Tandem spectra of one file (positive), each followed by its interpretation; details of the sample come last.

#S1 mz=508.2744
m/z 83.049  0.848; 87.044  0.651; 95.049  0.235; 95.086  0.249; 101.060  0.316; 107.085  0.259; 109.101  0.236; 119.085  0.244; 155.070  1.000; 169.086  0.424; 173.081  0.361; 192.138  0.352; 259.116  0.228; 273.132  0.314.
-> Best ion formula, uncertain: C23H42NO11+. This scan alone may not settle the call. Estimated probability 0.87. Retention 478 s.
Peak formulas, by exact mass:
  83.049 C5H7O+
  87.044 C4H7O2+
  95.049 C6H7O+
  95.086 C7H11+
  101.060 C5H9O2+
  107.085 C8H11+
  109.101 C8H13+
  119.085 C9H11+
  155.070 C8H11O3+
  169.086 C9H13O3+
  173.081 C8H13O4+
  192.138 C12H18NO+

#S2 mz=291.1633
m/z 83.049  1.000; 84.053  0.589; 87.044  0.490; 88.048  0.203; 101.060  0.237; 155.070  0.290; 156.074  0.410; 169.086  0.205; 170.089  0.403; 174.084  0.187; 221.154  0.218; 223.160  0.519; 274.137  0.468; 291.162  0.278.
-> Best ion formula, uncertain: C13H24NO6+. The selected precursor is its M+1 isotope peak. Retention 487 s.

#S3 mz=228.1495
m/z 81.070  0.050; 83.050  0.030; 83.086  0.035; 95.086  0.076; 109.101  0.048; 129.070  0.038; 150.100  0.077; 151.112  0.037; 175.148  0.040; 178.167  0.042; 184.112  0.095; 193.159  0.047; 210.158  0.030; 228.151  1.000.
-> Best ion formula, uncertain: C14H18N3+. Retention 480 s.

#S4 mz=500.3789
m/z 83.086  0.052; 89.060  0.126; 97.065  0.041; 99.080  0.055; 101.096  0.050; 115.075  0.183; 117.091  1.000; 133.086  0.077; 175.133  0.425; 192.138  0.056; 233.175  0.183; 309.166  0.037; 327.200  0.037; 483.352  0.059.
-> Likely PPG (8), CC(O)COC(C)COC(C)COC(C)COC(C)COC(C)COC(C)COC(C)CO (C24H50O9, [M+NH4]+). Estimated probability 0.74. Retention 479 s.
Peak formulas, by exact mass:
  83.086 C6H11+
  89.060 C4H9O2+ (piece *COC(C)CO)
  97.065 C6H9O+
  99.080 C6H11O+
  101.096 C6H13O+
  115.075 C6H11O2+
  117.091 C6H13O2+
  133.086 C6H13O3+
  175.133 C9H19O3+
  192.138 C12H18NO+
  233.175 C12H25O4+
  483.352 C24H51O9+
Structure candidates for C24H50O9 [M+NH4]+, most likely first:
  74% PPG (8), CC(O)COC(C)COC(C)COC(C)COC(C)COC(C)COC(C)COC(C)CO
  5% OCCCOCCCOCCCOCCCOCCCOCCCOCCCOCCCO
  4% CC(O)COC(C)COC(C)COC(C)COCC(C)OCC(C)OCC(C)OCC(C)O
  17% something else

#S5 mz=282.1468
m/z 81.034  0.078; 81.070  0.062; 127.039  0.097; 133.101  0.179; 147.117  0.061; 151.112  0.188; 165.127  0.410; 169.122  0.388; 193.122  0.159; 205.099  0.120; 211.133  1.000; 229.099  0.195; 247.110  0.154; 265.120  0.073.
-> Formula candidates: C11H25NO5P+, score 0.64. The first would be C11H24NO5P as [M+H]+. If C11H25NO5P+: assigned ions: 265.120 C11H22O5P+, 247.110 C11H20O4P+, 229.099 C11H18O3P+, 205.099 C9H18O3P+, 169.122 C10H17O2+, 151.112 C10H15O+, 147.117 C11H15+, 133.101 C10H13+, 81.070 C6H9+, 81.034 C5H5O+. Precursor loses H2O + NH3 to 247.110. Retention 488 s.

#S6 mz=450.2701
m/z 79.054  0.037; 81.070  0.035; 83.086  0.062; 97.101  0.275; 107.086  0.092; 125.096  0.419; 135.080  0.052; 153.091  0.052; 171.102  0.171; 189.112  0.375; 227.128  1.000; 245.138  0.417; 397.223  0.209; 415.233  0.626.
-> Best ion formula, uncertain: C21H40NO9+. Retention 484 s.
Peak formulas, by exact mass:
  83.086 C6H11+
  97.101 C7H13+
  107.086 C8H11+
  125.096 C8H13O+
  135.080 C9H11O+
  153.091 C9H13O2+
  171.102 C9H15O3+
  189.112 C9H17O4+
  227.128 C12H19O4+
  245.138 C12H21O5+
  397.223 C21H33O7+
  415.233 C21H35O8+

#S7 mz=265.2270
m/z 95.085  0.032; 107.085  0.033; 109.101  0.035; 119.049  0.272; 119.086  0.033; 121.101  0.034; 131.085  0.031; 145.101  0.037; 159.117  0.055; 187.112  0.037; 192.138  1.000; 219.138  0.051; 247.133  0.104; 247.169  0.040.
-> Formula candidates: C16H29N2O+, score 0.18. Retention 476 s.

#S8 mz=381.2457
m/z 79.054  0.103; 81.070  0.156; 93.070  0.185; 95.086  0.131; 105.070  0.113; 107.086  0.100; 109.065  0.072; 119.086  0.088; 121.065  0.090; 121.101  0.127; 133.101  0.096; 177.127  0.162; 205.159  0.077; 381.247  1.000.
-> Formula candidates: C22H37O3S+, score 0.53. If C22H37O3S+: main product ions: 205.159 C14H21O+, 177.127 C12H17O+, 133.101 C10H13+, 121.101 C9H13+, 121.065 C8H9O+, 119.086 C9H11+, 109.065 C7H9O+, 107.086 C8H11+, 105.070 C8H9+, 95.086 C7H11+, 93.070 C7H9+, 81.070 C6H9+, 79.054 C6H7+. Retention 478 s.

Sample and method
Source given for the study: environmental samples
Acquired on: Q Exactive
Study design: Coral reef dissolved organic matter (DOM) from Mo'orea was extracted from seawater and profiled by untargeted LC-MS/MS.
Method: Q Exactive LC-MS/MS, PPL extract
Material: seawater DOM (PPL extract)
Setting: coral reef, Mo'orea
Title: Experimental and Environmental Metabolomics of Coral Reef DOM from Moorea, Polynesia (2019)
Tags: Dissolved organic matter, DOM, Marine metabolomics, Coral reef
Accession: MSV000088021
